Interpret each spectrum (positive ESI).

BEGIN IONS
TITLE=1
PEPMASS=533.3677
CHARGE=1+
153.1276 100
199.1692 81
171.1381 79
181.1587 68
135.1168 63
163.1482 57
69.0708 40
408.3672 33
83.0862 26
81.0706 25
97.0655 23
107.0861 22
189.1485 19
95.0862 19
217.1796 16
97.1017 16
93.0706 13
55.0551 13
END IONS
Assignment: [M+H]+ of C28H52O9; a weak lead is CCCCCCCCCC(CC(=O)OC(CCCCCCC)CC(=O)O)OC1OC(C)C(O)C(O)C1O or something close to it. Likely class: Fatty Acyls. Estimated probability 0.50. Retention time: 5.8 min.
Chance of each structure for C28H52O9 [M+H]+: CCCCCCCCCC(CC(=O)OC(CCCCCCC)CC(=O)O)OC1OC(C)C(O)C(O)C1O, p=0.10; CCCCCCCCCC(CC(=O)O)OC(=O)CC(CCCCCCC)OC1OC(C)C(O)C(O)C1O, p=0.04; none of these, p=0.86
Assigned peaks: m/z 55.0551 C4H7+; m/z 69.0708 C5H9+; m/z 81.0706 C6H9+; m/z 83.0862 C6H11+; m/z 93.0706 C7H9+; m/z 95.0862 C7H11+; m/z 97.0655 C6H9O+; m/z 97.1017 C7H13+; m/z 107.0861 C8H11+; m/z 135.1168 C10H15+; m/z 153.1276 C10H17O+; m/z 163.1482 C12H19+; m/z 171.1381 C10H19O2+; m/z 181.1587 C12H21O+; m/z 189.1485 C10H21O3+; m/z 199.1692 C12H23O2+; m/z 217.1796 C12H25O3+

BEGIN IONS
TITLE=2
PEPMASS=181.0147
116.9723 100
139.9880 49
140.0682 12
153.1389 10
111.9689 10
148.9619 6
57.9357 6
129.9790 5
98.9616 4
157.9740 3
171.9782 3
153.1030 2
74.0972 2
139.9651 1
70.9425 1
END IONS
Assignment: Reads as inorganic or metal-containing ion. Estimated probability 0.80. Retention time: 6.0 min.

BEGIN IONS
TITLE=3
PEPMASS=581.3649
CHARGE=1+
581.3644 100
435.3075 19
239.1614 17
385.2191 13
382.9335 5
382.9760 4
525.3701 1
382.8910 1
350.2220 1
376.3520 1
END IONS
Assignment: Ion C30H54NaO9+, likely [M+Na]+ of C30H54O9; structure open. Likely class: Fatty Acyls. A better scan would help confirm this. Estimated probability 0.92. Retention time: 6.1 min.
Chance of each structure for C30H54O9 [M+Na]+: CCCCCCCC=CC(CC(=O)O)OC(=O)CC(CCCCCCCCC)OC1OC(C)C(O)C(O)C1O (in silico), p=0.12; CCCCCCC=CCCCC(CC(=O)OC(CCCCCCC)CC(=O)O)OC1OC(C)C(O)C(O)C1O, p=0.05; none of these, p=0.83
Assigned peaks: m/z 239.1614 C12H24NaO3+; m/z 385.2191 C18H34NaO7+; m/z 435.3075 C24H44NaO5+; m/z 581.3644 C30H54NaO9+ (precursor)

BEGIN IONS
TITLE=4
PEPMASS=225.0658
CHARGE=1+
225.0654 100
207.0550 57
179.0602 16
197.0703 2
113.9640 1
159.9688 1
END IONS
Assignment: [M+H]+ of C13H8N2O2, probably phenazine-1-carboxylic acid, O=C(O)c1cccc2nc3ccccc3nc12. Likely class: Diazanaphthalenes. Estimated probability 0.90. Retention time: 6.0 min.
Chance of each structure for C13H8N2O2 [M+H]+: phenazine-1-carboxylic acid, O=C(O)c1cccc2nc3ccccc3nc12, p=0.90; none of these, p=0.10
Assigned peaks: m/z 179.0602 C12H7N2+ (CH2O2 lost); m/z 207.0550 C13H7N2O+ (H2O lost); m/z 225.0654 C13H9N2O2+ (precursor)

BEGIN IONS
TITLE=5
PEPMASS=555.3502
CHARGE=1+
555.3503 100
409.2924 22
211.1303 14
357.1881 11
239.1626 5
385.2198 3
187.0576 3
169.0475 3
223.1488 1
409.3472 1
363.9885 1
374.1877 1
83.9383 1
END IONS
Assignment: [M+Na]+ of C28H52O9; a weak lead is CCCCCCCCCC(CC(=O)O)OC(=O)CC(CCCCCCC)OC1OC(C)C(O)C(O)C1O or something close to it. Likely class: Fatty Acyls. Estimated probability 0.52. Retention time: 5.8 min.
Chance of each structure for C28H52O9 [M+Na]+: CCCCCCCCCC(CC(=O)O)OC(=O)CC(CCCCCCC)OC1OC(C)C(O)C(O)C1O, p=0.40; CCCCCCCCCC(CC(=O)OC(CCCCCCC)CC(=O)O)OC1OC(C)C(O)C(O)C1O, p=0.15; none of these, p=0.45
Assigned peaks: m/z 169.0475 C6H10NaO4+; m/z 187.0576 C6H12NaO5+; m/z 211.1303 C10H20NaO3+; m/z 239.1626 C12H24NaO3+; m/z 357.1881 C16H30NaO7+; m/z 385.2198 C18H34NaO7+; m/z 409.2924 C22H42NaO5+; m/z 555.3503 C28H52NaO9+ (precursor)

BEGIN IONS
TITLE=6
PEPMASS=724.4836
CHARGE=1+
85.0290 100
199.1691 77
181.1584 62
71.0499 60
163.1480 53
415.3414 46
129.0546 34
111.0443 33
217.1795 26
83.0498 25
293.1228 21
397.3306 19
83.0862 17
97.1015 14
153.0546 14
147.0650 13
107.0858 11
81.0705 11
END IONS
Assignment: [M+NH4]+ of C36H66O13; a weak lead is CCCCCCCCCC(CC(=O)O)OC(=O)CC(CCCCCCCCC)OC1OC(C)C(O)C(O)C1OC1OC(C)C(O)C(O)C1O or something close to it. Likely class: Fatty Acyls. Estimated probability 0.52. Retention time: 6.0 min.
Chance of each structure for C36H66O13 [M+NH4]+: CCCCCCCCCC(CC(=O)O)OC(=O)CC(CCCCCCCCC)OC1OC(C)C(O)C(O)C1OC1OC(C)C(O)C(O)C1O, p=0.23; none of these, p=0.77
Assigned peaks: m/z 71.0499 C4H7O+; m/z 81.0705 C6H9+; m/z 83.0498 C5H7O+; m/z 83.0862 C6H11+; m/z 85.0290 C4H5O2+; m/z 97.1015 C7H13+; m/z 107.0858 C8H11+; m/z 111.0443 C6H7O2+; m/z 129.0546 C6H9O3+; m/z 147.0650 C6H11O4+; m/z 153.0546 C8H9O3+; m/z 163.1480 C12H19+; m/z 181.1584 C12H21O+; m/z 199.1691 C12H23O2+; m/z 217.1795 C12H25O3+; m/z 293.1228 C12H21O8+; m/z 397.3306 C24H45O4+; m/z 415.3414 C24H47O5+

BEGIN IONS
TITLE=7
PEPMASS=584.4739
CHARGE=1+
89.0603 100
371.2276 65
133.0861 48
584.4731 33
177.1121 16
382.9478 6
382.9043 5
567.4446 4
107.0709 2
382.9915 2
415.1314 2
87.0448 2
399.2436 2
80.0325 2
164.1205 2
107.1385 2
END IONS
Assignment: [M+NH4]+ of C30H62O9; a weak lead is CCCCCCCCCCCCCCOCCOCCOCCOCCOCCOCCOCCOCCO or something close to it. Likely class: Organooxygen compounds. Estimated probability 0.59. Retention time: 6.0 min.
Chance of each structure for C30H62O9 [M+NH4]+: CCCCCCCCCCCCCCOCCOCCOCCOCCOCCOCCOCCOCCO, p=0.59; none of these, p=0.41
Assigned peaks: m/z 89.0603 C4H9O2+; m/z 133.0861 C6H13O3+; m/z 177.1121 C8H17O4+; m/z 371.2276 C16H35O9+; m/z 584.4731 C30H66NO9+ (precursor)

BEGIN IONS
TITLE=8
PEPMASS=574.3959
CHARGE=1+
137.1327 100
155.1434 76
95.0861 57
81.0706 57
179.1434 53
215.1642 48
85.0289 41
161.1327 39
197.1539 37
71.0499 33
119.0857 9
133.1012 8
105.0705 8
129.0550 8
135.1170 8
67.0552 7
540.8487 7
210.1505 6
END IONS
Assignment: Small ions: 161.1327 C12H17+, 155.1434 C10H19O+, 137.1327 C10H17+, 135.1170 C10H15+, 133.1012 C10H13+, 129.0550 C6H9O3+, 119.0857 C9H11+, 105.0705 C8H9+, 95.0861 C7H11+, 85.0289 C4H5O2+, 81.0706 C6H9+, 71.0499 C4H7O+. Formula candidates: C30H56NO9+ (score 0.30, explains 90%). Retention time: 5.9 min.

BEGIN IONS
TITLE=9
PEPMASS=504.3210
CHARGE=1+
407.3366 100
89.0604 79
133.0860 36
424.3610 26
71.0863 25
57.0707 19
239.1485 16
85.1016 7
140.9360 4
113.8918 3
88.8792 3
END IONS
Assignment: [M+NH4]+ of C22H46O9S; probably C12-alkyl-5-ethoxy-sulfate, CCCCCCCCCCCCOCCOCCOCCOCCOCCOS(=O)(=O)O or a near isomer. Likely class: Organic sulfuric acids and derivatives. Estimated probability 0.71. Retention time: 5.9 min.
Chance of each structure for C22H46O9S [M+NH4]+: C12-alkyl-5-ethoxy-sulfate, CCCCCCCCCCCCOCCOCCOCCOCCOCCOS(=O)(=O)O, p=0.71; none of these, p=0.29
Assigned peaks: m/z 57.0707 C4H9+; m/z 71.0863 C5H11+; m/z 85.1016 C6H13+; m/z 89.0604 C4H9O2+; m/z 133.0860 C6H13O3+; m/z 239.1485 C10H23O6+; m/z 407.3366 C22H47O6+ (H3NO3S lost)

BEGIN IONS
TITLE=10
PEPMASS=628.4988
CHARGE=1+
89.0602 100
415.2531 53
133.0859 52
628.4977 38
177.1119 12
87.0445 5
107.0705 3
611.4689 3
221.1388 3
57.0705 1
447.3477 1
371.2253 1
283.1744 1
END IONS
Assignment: [M+NH4]+ of C32H66O10; a weak lead is CCCCCCCCCCCCCCOCCOCCOCCOCCOCCOCCOCCOCCOCCO or something close to it. Likely class: Organooxygen compounds. Estimated probability 0.65. Retention time: 6.0 min.
Chance of each structure for C32H66O10 [M+NH4]+: CCCCCCCCCCCCCCOCCOCCOCCOCCOCCOCCOCCOCCOCCO, p=0.65; none of these, p=0.35
Assigned peaks: m/z 87.0445 C4H7O2+; m/z 89.0602 C4H9O2+; m/z 133.0859 C6H13O3+; m/z 177.1119 C8H17O4+; m/z 415.2531 C18H39O10+; m/z 628.4977 C32H70NO10+ (precursor)

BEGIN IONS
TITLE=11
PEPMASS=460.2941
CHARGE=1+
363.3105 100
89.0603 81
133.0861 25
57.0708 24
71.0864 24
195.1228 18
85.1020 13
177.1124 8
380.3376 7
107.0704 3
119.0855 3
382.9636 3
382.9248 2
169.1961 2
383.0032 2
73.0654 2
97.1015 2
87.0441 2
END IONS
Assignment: [M+NH4]+ of C20H42O8S; a weak lead is CCCCCCCCCCCCOCCOCCOCCOCCOS(=O)(=O)O or something close to it. Likely class: Organic sulfuric acids and derivatives. Estimated probability 0.68. Retention time: 5.8 min.
Chance of each structure for C20H42O8S [M+NH4]+: CCCCCCCCCCCCOCCOCCOCCOCCOS(=O)(=O)O, p=0.68; none of these, p=0.32
Assigned peaks: m/z 57.0708 C4H9+; m/z 71.0864 C5H11+; m/z 85.1020 C6H13+; m/z 89.0603 C4H9O2+; m/z 133.0861 C6H13O3+; m/z 177.1124 C8H17O4+; m/z 195.1228 C8H19O5+; m/z 363.3105 C20H43O5+ (H3NO3S lost)

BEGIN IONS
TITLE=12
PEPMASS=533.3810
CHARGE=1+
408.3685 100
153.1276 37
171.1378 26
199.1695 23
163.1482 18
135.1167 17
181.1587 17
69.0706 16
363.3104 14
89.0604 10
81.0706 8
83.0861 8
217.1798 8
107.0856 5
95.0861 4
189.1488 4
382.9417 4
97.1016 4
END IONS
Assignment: Small ions: 163.1482 C12H19+, 153.1276 C10H17O+, 135.1167 C10H15+, 89.0604 C4H9O2+, 83.0861 C6H11+, 81.0706 C6H9+, 69.0706 C5H9+. Retention time: 5.8 min.

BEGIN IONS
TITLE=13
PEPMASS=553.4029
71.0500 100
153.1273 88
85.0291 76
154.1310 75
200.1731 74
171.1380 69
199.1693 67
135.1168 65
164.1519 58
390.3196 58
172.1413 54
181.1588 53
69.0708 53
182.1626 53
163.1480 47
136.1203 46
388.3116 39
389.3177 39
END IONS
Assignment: Small ions: 171.1380 C10H19O2+, 163.1480 C12H19+, 153.1273 C10H17O+, 135.1168 C10H15+, 85.0291 C4H5O2+. Retention time: 5.8 min.

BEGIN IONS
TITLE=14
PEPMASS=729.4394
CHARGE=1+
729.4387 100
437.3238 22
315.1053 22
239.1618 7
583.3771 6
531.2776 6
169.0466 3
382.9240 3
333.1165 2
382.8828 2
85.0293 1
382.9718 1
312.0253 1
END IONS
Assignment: Ion C36H66NaO13+, likely [M+Na]+ of C36H66O13; structure open. Likely class: Fatty Acyls. Estimated probability 0.84. Retention time: 6.0 min.
Chance of each structure for C36H66O13 [M+Na]+: CCCCCCCCCC(CC(=O)O)OC(=O)CC(CCCCCCCCC)OC1OC(C)C(O)C(O)C1OC1OC(C)C(O)C(O)C1O, p=0.48; none of these, p=0.52
Assigned peaks: m/z 85.0293 C4H5O2+; m/z 169.0466 C6H10NaO4+; m/z 239.1618 C12H24NaO3+; m/z 315.1053 C12H20NaO8+; m/z 333.1165 C12H22NaO9+; m/z 437.3238 C24H46NaO5+; m/z 531.2776 C24H44NaO11+; m/z 729.4387 C36H66NaO13+ (precursor)

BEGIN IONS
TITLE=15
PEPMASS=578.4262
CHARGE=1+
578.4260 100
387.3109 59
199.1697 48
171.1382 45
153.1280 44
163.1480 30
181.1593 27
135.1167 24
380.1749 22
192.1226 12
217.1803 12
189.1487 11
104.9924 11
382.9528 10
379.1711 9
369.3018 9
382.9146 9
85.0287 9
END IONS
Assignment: Formula candidates: C30H60NO9+ (score 0.57, explains 70%). Under C30H60NO9+: assigned ions: 387.3109 C22H43O5+, 217.1803 C12H25O3+, 199.1697 C12H23O2+, 192.1226 C8H18NO4+, 189.1487 C10H21O3+, 181.1593 C12H21O+, 171.1382 C10H19O2+, 163.1480 C12H19+, 153.1280 C10H17O+, 135.1167 C10H15+, 85.0287 C4H5O2+. Retention time: 5.8 min.

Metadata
Acquired on: Q Exactive Focus
Preparation in this study: UHPLC-HRMS on a Q Exactive Focus in positive ionisation mode.
Run type: pooled QC
Method: UHPLC-HRMS Q Exactive Focus positive mode
Dataset: PA M1 PA14 dataset workshop material
MassIVE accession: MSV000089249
